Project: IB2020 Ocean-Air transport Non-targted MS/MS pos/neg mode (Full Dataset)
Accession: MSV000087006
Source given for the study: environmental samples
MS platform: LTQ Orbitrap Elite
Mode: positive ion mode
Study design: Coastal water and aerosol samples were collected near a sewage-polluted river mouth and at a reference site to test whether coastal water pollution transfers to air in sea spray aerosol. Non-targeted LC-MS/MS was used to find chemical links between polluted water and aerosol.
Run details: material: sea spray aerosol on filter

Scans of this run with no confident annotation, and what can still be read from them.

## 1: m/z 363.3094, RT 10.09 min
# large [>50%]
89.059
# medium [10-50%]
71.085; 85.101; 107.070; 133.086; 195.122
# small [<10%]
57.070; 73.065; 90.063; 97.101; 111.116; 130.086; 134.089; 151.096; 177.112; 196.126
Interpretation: [M+H]+ of C20H42O5; a weak lead is 3,6,9,12-Tetraoxatetracosan-1-ol, CCCCCCCCCCCCOCCOCCOCCOCCO or something close to it. Likely class: Organooxygen compounds. Confidence 0.65.
Assigned peaks: 57.070 C4H9+ | 71.085 C5H11+ | 85.101 C6H13+ | 107.070 C4H11O3+ | 151.096 C6H15O4+ | 195.122 C8H19O5+ (C12H24 lost)
Structure candidates for C20H42O5 [M+H]+, most likely first: 3,6,9,12-Tetraoxatetracosan-1-ol, CCCCCCCCCCCCOCCOCCOCCOCCO, p=0.65 | other, p=0.35

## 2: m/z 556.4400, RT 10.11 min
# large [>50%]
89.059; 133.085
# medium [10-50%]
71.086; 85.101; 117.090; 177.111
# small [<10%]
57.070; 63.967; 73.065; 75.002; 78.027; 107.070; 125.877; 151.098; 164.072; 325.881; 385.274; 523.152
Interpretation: Likely Octaethylene glycol monododecyl ether, CCCCCCCCCCCCOCCOCCOCCOCCOCCOCCOCCOCCO or a close isomer (C28H58O9, [M+NH4]+). Likely class: Organooxygen compounds. Confidence 0.72.
Assigned peaks: 57.070 C4H9+ | 71.086 C5H11+ | 73.065 C4H9O+ | 85.101 C6H13+ | 89.059 C4H9O2+ | 107.070 C4H11O3+ | 117.090 C6H13O2+ | 133.085 C6H13O3+ | 177.111 C8H17O4+
Structure candidates for C28H58O9 [M+NH4]+, most likely first: Octaethylene glycol monododecyl ether, CCCCCCCCCCCCOCCOCCOCCOCCOCCOCCOCCOCCO, p=0.72 | other, p=0.28

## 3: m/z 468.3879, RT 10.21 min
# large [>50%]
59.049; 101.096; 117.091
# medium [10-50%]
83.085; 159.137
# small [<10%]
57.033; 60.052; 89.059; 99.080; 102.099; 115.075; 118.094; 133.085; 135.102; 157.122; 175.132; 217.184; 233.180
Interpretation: Ion C24H54NO7+, likely [M+NH4]+ of C24H50O7; structure open. Likely class: Organooxygen compounds. Confidence 0.89.
Assigned peaks: 59.049 C3H7O+ | 83.085 C6H11+ | 101.096 C6H13O+ | 117.091 C6H13O2+ | 159.137 C9H19O2+ | 175.132 C9H19O3+

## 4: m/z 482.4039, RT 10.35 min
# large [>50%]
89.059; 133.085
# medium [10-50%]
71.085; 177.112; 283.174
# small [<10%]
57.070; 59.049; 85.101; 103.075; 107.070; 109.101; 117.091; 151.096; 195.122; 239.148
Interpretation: Ion C25H56NO7+, likely [M+NH4]+ of C25H52O7; structure open. Likely class: Organooxygen compounds. Confidence 0.88.
Assigned peaks: 71.085 C5H11+ | 85.101 C6H13+ | 107.070 C4H11O3+ | 117.091 C6H13O2+ | 151.096 C6H15O4+ | 195.122 C8H19O5+ | 239.148 C10H23O6+ | 283.174 C12H27O7+ (C13H29N lost)
Structure candidates for C25H52O7 [M+NH4]+, most likely first: CCCCCCCCCCCCCOCCOCCOCCOCCOCCOCCO, p=0.27 | CCCCCCCCCCCC(C)OCCOCCOCCOCCOCCOCCO (in silico), p=0.08 | other, p=0.65

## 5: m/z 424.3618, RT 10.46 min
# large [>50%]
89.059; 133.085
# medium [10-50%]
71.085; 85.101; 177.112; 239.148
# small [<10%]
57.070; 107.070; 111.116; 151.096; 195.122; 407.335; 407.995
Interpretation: Likely Laureth-5, CCCCCCCCCCCCOCCOCCOCCOCCOCCO or a close isomer (C22H46O6, [M+NH4]+). Confidence 0.76.
Assigned peaks: 57.070 C4H9+ | 71.085 C5H11+ | 85.101 C6H13+ | 107.070 C4H11O3+ | 111.116 C8H15+ | 151.096 C6H15O4+ | 195.122 C8H19O5+ | 239.148 C10H23O6+ (C12H27N lost) | 407.335 C22H47O6+ (NH3 lost)
Structure candidates for C22H46O6 [M+NH4]+, most likely first: Laureth-5, CCCCCCCCCCCCOCCOCCOCCOCCOCCO, p=0.48 | CCCCCCCCCCC(C)OCCOCCOCCOCCOCCO, p=0.17 | CCCCCCCCCC(CC)OCCOCCOCCOCCOCCO, p=0.09 | CCCCCCCC(CCCC)OCCOCCOCCOCCOCCO, p=0.04 | other, p=0.22

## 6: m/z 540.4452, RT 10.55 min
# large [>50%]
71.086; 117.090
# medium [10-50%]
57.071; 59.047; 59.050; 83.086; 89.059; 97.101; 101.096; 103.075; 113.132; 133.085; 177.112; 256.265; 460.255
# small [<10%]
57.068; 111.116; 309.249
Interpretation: [M+NH4]+ of C28H58O8; a weak lead is CCCCCCCCCCCCOCC(C)OCC(C)OCCOCCOCCOCCOCCO or something close to it. Likely class: Organooxygen compounds. Confidence 0.51.
Assigned peaks: 57.071 C4H9+ | 59.050 C3H7O+ | 71.086 C5H11+ | 83.086 C6H11+ | 97.101 C7H13+ | 101.096 C6H13O+ | 103.075 C5H11O2+ | 111.116 C8H15+ | 113.132 C8H17+ | 117.090 C6H13O2+

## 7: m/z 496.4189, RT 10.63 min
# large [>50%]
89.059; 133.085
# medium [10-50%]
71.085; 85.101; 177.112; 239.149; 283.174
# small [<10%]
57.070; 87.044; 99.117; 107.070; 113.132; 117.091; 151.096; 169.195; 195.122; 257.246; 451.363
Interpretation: Ion C26H58NO7+, likely [M+NH4]+ of C26H54O7; structure open. Confidence 0.89.
Assigned peaks: 57.070 C4H9+ | 71.085 C5H11+ | 85.101 C6H13+ | 107.070 C4H11O3+ | 117.091 C6H13O2+ | 151.096 C6H15O4+ | 195.122 C8H19O5+ | 239.149 C10H23O6+ | 257.246 C16H33O2+ | 283.174 C12H27O7+ | 451.363 C24H51O7+ (C2H7N lost)
Structure candidates for C26H54O7 [M+NH4]+, most likely first: 3,6,9,12,15,18-Hexaoxadotriacontan-1-ol, CCCCCCCCCCCCCCOCCOCCOCCOCCOCCOCCO, p=0.30 | CCCCCCCCCCCCC(C)OCCOCCOCCOCCOCCOCCO (in silico), p=0.07 | other, p=0.63

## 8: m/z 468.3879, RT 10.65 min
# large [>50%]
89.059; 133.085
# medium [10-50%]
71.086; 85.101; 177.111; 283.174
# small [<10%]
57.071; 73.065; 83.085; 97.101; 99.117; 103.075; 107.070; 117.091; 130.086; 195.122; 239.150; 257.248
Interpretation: [M+NH4]+ of C24H50O7; a weak lead is Hexaethylene glycol monododecyl ether, CCCCCCCCCCCCOCCOCCOCCOCCOCCOCCO or something close to it. Likely class: Organooxygen compounds. Confidence 0.56.
Assigned peaks: 57.071 C4H9+ | 71.086 C5H11+ | 85.101 C6H13+ | 97.101 C7H13+ | 107.070 C4H11O3+ | 117.091 C6H13O2+ | 257.248 C16H33O2+ | 283.174 C12H27O7+ (C12H27N lost)
Structure candidates for C24H50O7 [M+NH4]+, most likely first: Hexaethylene glycol monododecyl ether, CCCCCCCCCCCCOCCOCCOCCOCCOCCOCCO, p=0.56 | other, p=0.44

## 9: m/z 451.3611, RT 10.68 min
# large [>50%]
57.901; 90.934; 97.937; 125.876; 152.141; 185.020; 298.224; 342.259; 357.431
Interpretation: Ion formula C24H51O7+; adduct and structure open. This scan alone may not settle the call.

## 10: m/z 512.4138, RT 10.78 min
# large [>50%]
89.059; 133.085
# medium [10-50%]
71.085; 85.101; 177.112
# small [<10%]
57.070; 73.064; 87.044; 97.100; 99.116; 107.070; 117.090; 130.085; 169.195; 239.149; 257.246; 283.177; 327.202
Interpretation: [M+NH4]+ of C26H54O8; a weak lead is Dodecylheptaglycol, CCCCCCCCCCCCOCCOCCOCCOCCOCCOCCOCCO or something close to it. Confidence 0.69.
Assigned peaks: 57.070 C4H9+ | 71.085 C5H11+ | 73.064 C4H9O+ | 85.101 C6H13+ | 87.044 C4H7O2+ | 89.059 C4H9O2+ | 97.100 C7H13+ | 107.070 C4H11O3+ | 117.090 C6H13O2+ | 133.085 C6H13O3+ | 177.112 C8H17O4+ | 257.246 C16H33O2+ | 327.202 C14H31O8+ (C12H27N lost)
Structure candidates for C26H54O8 [M+NH4]+, most likely first: Dodecylheptaglycol, CCCCCCCCCCCCOCCOCCOCCOCCOCCOCCOCCO, p=0.69 | other, p=0.31

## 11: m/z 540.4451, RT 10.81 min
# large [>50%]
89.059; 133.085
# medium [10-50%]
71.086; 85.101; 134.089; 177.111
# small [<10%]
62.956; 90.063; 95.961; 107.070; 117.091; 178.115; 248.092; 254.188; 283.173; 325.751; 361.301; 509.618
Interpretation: Ion C28H62NO8+, likely [M+NH4]+ of C28H58O8; structure open. Likely class: Organooxygen compounds. Confidence 0.86.
Assigned peaks: 71.086 C5H11+ | 85.101 C6H13+ | 107.070 C4H11O3+ | 117.091 C6H13O2+
Structure candidates for C28H58O8 [M+NH4]+, most likely first: CCCCCCCCCCCCCCOCCOCCOCCOCCOCCOCCOCCO, p=0.38 | CCCCCCCCCCCCC(C)OCCOCCOCCOCCOCCOCCOCCO (in silico), p=0.08 | other, p=0.54

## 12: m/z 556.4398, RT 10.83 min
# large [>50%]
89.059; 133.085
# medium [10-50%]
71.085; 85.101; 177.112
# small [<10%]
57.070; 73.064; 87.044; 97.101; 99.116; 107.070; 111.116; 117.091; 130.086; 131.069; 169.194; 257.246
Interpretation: [M+NH4]+ of C28H58O9; a weak lead is Octaethylene glycol monododecyl ether, CCCCCCCCCCCCOCCOCCOCCOCCOCCOCCOCCOCCO or something close to it. Likely class: Organooxygen compounds. Confidence 0.56.
Assigned peaks: 57.070 C4H9+ | 71.085 C5H11+ | 73.064 C4H9O+ | 85.101 C6H13+ | 87.044 C4H7O2+ | 89.059 C4H9O2+ | 97.101 C7H13+ | 107.070 C4H11O3+ | 117.091 C6H13O2+ | 133.085 C6H13O3+ | 177.112 C8H17O4+
Structure candidates for C28H58O9 [M+NH4]+, most likely first: Octaethylene glycol monododecyl ether, CCCCCCCCCCCCOCCOCCOCCOCCOCCOCCOCCOCCO, p=0.56 | other, p=0.44

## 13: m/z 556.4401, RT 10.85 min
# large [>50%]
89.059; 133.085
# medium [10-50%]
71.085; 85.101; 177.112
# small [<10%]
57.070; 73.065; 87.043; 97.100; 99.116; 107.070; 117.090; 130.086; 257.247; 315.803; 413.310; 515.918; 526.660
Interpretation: Likely Octaethylene glycol monododecyl ether, CCCCCCCCCCCCOCCOCCOCCOCCOCCOCCOCCOCCO or a close isomer (C28H58O9, [M+NH4]+). Likely class: Organooxygen compounds. Confidence 0.73.
Assigned peaks: 57.070 C4H9+ | 71.085 C5H11+ | 73.065 C4H9O+ | 85.101 C6H13+ | 89.059 C4H9O2+ | 97.100 C7H13+ | 107.070 C4H11O3+ | 117.090 C6H13O2+ | 133.085 C6H13O3+ | 177.112 C8H17O4+ | 257.247 C16H33O2+
Structure candidates for C28H58O9 [M+NH4]+, most likely first: Octaethylene glycol monododecyl ether, CCCCCCCCCCCCOCCOCCOCCOCCOCCOCCOCCOCCO, p=0.73 | other, p=0.27

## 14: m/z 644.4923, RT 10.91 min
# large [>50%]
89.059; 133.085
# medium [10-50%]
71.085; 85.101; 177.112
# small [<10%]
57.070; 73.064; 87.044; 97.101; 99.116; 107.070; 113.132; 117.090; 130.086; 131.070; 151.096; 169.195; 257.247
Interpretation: [M+NH4]+ of C32H66O11; a weak lead is CCCCCCCCCCCCOCCOCCOCCOCCOCCOCCOCCOCCOCCOCCO or something close to it. Likely class: Organooxygen compounds. Confidence 0.52.
Assigned peaks: 57.070 C4H9+ | 71.085 C5H11+ | 73.064 C4H9O+ | 85.101 C6H13+ | 87.044 C4H7O2+ | 89.059 C4H9O2+ | 107.070 C4H11O3+ | 117.090 C6H13O2+ | 133.085 C6H13O3+ | 177.112 C8H17O4+
Structure candidates for C32H66O11 [M+NH4]+, most likely first: CCCCCCCCCCCCOCCOCCOCCOCCOCCOCCOCCOCCOCCOCCO, p=0.52 | other, p=0.48

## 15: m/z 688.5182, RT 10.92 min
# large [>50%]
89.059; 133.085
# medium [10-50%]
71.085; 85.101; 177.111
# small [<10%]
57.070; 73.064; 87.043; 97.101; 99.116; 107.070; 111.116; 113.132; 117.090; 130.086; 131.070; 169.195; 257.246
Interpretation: [M+NH4]+ of C34H70O12; a weak lead is CCCCCCCCCCCCOCCOCCOCCOCCOCCOCCOCCOCCOCCOCCOCCO or something close to it. Likely class: Organooxygen compounds. Confidence 0.57.
Assigned peaks: 57.070 C4H9+ | 71.085 C5H11+ | 73.064 C4H9O+ | 85.101 C6H13+ | 87.043 C4H7O2+ | 89.059 C4H9O2+ | 107.070 C4H11O3+ | 117.090 C6H13O2+ | 133.085 C6H13O3+ | 177.111 C8H17O4+
Structure candidates for C34H70O12 [M+NH4]+, most likely first: CCCCCCCCCCCCOCCOCCOCCOCCOCCOCCOCCOCCOCCOCCOCCO, p=0.57 | other, p=0.43

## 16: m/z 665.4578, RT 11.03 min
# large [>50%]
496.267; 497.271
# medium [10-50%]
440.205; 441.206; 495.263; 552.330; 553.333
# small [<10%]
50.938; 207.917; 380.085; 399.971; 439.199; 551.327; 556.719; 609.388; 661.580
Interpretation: Ion formula probably C42H64O4P+. What was isolated is the M+2 isotope of that ion.

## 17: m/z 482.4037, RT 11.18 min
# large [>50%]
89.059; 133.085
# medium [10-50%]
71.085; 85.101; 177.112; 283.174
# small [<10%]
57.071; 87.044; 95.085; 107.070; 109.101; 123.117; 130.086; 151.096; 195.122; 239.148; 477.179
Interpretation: Ion C25H56NO7+, likely [M+NH4]+ of C25H52O7; structure open. Likely class: Organooxygen compounds. Confidence 0.88.
Assigned peaks: 71.085 C5H11+ | 85.101 C6H13+ | 107.070 C4H11O3+ | 151.096 C6H15O4+ | 195.122 C8H19O5+ | 239.148 C10H23O6+ | 283.174 C12H27O7+ (C13H29N lost)
Structure candidates for C25H52O7 [M+NH4]+, most likely first: CCCCCCCCCCCCCOCCOCCOCCOCCOCCOCCO, p=0.27 | CCCCCCCCCCCC(C)OCCOCCOCCOCCOCCOCCO (in silico), p=0.08 | other, p=0.65

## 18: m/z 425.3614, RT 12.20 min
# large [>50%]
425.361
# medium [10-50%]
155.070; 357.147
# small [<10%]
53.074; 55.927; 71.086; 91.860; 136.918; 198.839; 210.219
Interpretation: Ion formula probably C26H49O4+.

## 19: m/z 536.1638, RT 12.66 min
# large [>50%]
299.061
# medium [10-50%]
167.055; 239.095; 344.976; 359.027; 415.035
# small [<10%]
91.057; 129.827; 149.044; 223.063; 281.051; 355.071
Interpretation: Likely siloxane background ion. Confidence 0.95.

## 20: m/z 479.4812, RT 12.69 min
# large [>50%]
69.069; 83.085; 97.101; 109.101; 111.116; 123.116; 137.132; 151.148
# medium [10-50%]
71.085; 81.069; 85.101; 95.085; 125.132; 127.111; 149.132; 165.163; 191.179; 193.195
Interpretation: Ion formula probably C32H63O2+. Confidence 0.78.
Assigned peaks: 69.069 C5H9+ | 71.085 C5H11+ | 81.069 C6H9+ | 83.085 C6H11+ | 85.101 C6H13+ | 95.085 C7H11+ | 97.101 C7H13+ | 109.101 C8H13+ | 111.116 C8H15+ | 123.116 C9H15+ | 125.132 C9H17+ | 127.111 C8H15O+ | 137.132 C10H17+ | 149.132 C11H17+ | 151.148 C11H19+ | 165.163 C12H21+ | 191.179 C14H23+ | 193.195 C14H25+

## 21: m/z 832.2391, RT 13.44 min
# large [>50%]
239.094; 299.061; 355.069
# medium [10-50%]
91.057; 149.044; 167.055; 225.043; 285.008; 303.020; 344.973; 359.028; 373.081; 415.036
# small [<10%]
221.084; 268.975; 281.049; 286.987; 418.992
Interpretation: Likely siloxane background ion. Confidence 0.95.

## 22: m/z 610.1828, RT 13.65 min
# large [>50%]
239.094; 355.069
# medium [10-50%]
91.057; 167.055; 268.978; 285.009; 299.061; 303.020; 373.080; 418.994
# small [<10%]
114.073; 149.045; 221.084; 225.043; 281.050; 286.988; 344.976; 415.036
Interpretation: Likely siloxane background ion. Confidence 0.95.

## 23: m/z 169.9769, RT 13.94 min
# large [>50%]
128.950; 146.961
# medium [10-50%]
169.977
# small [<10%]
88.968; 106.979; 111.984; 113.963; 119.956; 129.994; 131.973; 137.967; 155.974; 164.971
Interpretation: Likely inorganic or metal-containing ion. Confidence 0.80.

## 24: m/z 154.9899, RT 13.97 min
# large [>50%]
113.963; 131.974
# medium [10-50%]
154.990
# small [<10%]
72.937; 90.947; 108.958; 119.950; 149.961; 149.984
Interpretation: Likely inorganic or metal-containing ion. Confidence 0.80.

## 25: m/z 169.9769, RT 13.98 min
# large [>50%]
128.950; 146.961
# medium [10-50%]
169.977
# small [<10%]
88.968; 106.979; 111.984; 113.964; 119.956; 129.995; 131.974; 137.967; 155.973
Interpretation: Likely inorganic or metal-containing ion. Confidence 0.80.
